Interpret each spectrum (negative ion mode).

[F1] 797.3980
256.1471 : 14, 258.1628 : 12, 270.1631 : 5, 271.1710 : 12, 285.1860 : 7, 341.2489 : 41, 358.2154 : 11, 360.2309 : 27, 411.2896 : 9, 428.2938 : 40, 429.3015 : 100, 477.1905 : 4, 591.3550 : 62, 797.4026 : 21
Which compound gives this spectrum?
Tentative composition C40H61O16-. Energy setting: 27.5.
Peaks: 797.4026 C40H61O16- precursor | 591.3550 C33H51O9- | 429.3015 C27H41O4- | 428.2938 C27H40O4-• | 411.2896 C27H39O3- | 360.2309 C22H32O4-• | 358.2154 C22H30O4-• | 341.2489 C23H33O2- | 285.1860 C19H25O2- | 271.1710 C18H23O2- | 258.1628 C17H22O2-• | 256.1471 C17H20O2-•

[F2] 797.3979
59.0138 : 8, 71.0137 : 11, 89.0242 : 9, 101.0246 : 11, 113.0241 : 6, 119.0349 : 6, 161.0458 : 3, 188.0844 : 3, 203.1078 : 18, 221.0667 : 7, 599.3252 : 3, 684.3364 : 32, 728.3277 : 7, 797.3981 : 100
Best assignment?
Small ions: 161.0458 C6H9O5-, 113.0241 C5H5O3-, 101.0246 C4H5O3-, 89.0242 C3H5O3-, 71.0137 C3H3O2-, 59.0138 C2H3O2-. Possible markers: 113.0241 (hexuronic acid or hexose fragment), 89.0242 (lactate). Energy setting: 27.5.

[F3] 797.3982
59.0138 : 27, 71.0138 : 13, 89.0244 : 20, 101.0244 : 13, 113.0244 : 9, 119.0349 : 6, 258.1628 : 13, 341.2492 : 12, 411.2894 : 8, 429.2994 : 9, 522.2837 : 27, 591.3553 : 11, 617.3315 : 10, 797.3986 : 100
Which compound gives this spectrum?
Likely formula C40H62O16 ([M-H]-, ion C40H61O16-). Energy setting: 27.5.
Peaks: 797.3986 C40H61O16- precursor | 617.3315 C34H49O10- | 591.3553 C33H51O9- | 522.2837 C28H42O9-• | 411.2894 C27H39O3- | 341.2492 C23H33O2- | 258.1628 C17H22O2-• | 119.0349 C4H7O4- | 113.0244 C5H5O3- | 101.0244 C4H5O3- | 89.0244 C3H5O3- | 71.0138 C3H3O2- | 59.0138 C2H3O2-

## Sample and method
Organism listed for the study: Coptis chinensis
Acquired on: Q Exactive
Data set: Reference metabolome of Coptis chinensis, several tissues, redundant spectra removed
